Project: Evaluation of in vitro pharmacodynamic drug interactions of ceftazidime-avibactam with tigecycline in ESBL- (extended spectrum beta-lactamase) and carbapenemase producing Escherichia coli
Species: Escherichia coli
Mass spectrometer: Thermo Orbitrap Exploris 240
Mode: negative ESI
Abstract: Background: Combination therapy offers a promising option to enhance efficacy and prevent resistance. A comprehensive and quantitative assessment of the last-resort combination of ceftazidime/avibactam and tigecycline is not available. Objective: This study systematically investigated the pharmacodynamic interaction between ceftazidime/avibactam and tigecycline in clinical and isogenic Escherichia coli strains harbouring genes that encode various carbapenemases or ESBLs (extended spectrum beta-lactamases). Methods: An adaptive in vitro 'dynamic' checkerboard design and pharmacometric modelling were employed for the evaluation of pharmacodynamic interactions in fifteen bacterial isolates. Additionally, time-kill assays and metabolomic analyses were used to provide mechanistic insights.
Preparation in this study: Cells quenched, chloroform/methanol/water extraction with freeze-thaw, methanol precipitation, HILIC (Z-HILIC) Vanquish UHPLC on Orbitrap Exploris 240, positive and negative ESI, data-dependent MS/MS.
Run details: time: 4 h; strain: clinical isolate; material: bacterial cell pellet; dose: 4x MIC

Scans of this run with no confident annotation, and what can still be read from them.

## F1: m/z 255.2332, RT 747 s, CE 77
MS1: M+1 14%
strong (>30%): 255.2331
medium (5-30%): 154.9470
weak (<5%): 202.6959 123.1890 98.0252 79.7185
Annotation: Ion formula C16H31O2-; adduct and structure open. This scan alone may not settle the call.

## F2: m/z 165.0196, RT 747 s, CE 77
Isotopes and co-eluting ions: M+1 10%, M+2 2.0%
strong (>30%): 121.0294 [C7H5O2- (CO2 lost)]
medium (5-30%): 127.5166 61.4667 44.1152 40.2507
Annotation: Ion C8H5O4-, likely [M-H]- of C8H6O4; structure open. This scan alone may not settle the call.

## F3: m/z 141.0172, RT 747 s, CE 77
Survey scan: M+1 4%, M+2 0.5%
strong (>30%): 59.0140 [C2H3O2- (C2H3NaO2 lost)]
Annotation: Tentative composition C4H6NaO4-. Another ion of the same compound would help confirm this.

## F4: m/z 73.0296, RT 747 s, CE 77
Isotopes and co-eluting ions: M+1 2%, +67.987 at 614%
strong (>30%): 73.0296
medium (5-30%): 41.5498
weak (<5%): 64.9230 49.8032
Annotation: Ion formula C3H5O2-; adduct and structure open. This scan alone may not settle the call.

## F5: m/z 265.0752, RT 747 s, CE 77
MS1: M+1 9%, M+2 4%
strong (>30%): 96.9605 [HO4S-] 59.0141 [C2H3O2-]
medium (5-30%): 195.9784 142.2637 114.8080 86.5931
Annotation: Ion C10H17O6S-, likely [M-H]- of C10H18O6S; structure open.

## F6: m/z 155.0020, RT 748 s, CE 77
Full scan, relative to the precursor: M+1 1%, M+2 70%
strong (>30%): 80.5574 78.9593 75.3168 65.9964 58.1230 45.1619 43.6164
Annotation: Tentative composition C3H7O5S-. This scan alone may not settle the call. Much of the strong signal is not assigned to this ion.

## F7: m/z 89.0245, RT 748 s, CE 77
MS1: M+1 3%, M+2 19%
strong (>30%): 89.0246 [C3H5O3- precursor] 43.0191 [C2H3O- (CH2O2 lost)]
medium (5-30%): 53.7778 49.2509 40.6775 40.6752
Annotation: Ion formula C3H5O3-; adduct and structure open. This scan alone may not settle the call.

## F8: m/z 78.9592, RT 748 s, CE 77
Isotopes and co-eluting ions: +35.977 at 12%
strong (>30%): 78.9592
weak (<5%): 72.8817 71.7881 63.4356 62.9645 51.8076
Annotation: Tentative composition CClO2-. This scan alone may not settle the call.

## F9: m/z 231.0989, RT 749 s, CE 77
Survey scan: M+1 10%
strong (>30%): 151.0880 [C8H11N2O- (CH4O4 lost)] 131.0826 [C5H11N2O2-]
medium (5-30%): 169.0983 [C8H13N2O2- (CH2O3 lost)] 98.0252 [C4H4NO2-]
Annotation: Tentatively N2-Succinyl-ornithine, NCCCC(NC(=O)CCC(=O)O)C(=O)O (C9H16N2O5, [M-H]-). Likely class: Carboxylic acids and derivatives.
Candidates for C9H16N2O5 [M-H]-, with the chance of each: N2-Succinyl-ornithine, NCCCC(NC(=O)CCC(=O)O)C(=O)O: 0.60 | something else: 0.40

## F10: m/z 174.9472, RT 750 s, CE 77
strong (>30%): 78.9592 [O3P- (CH4O3S lost)]
weak (<5%): 139.8599 136.0118 47.0519
Annotation: Tentative composition CH4O6PS-.

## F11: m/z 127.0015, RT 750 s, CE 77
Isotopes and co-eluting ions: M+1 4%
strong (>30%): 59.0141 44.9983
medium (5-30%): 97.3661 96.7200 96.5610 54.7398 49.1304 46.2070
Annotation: Reads as salt cluster ion (C3H4O4Na-).

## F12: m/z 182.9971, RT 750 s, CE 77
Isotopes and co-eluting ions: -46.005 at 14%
strong (>30%): 182.9978 [C4H7O6S- precursor] 83.0254 80.9655 [HO3S-] 79.9579
medium (5-30%): 89.9500
Annotation: Tentative composition C4H7O6S-.

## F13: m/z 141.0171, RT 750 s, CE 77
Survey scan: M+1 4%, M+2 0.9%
strong (>30%): 59.0140 [C2H3O2- (C2H3NaO2 lost)]
Annotation: Tentative composition C4H6NaO4-. Another ion of the same compound would help confirm this.

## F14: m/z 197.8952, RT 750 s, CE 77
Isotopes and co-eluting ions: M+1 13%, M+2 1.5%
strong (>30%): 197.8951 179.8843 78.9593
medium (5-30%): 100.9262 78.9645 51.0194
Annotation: Reads as inorganic or metal-containing ion.

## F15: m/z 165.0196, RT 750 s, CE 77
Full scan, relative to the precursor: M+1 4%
strong (>30%): 121.0300 [C7H5O2- (CO2 lost)]
medium (5-30%): 165.0198 [C8H5O4- precursor] 99.3409 51.6536 49.5230
Annotation: Ion C8H5O4-, likely [M-H]- of C8H6O4; structure open. This scan alone may not settle the call.
Candidates for C8H6O4 [M-H]-, with the chance of each: Piperonylic Acid, O=C(O)c1ccc2c(c1)OCO2: 0.13 | Terephthalic acid, O=C(O)c1ccc(C(=O)O)cc1: 0.07 | something else: 0.80
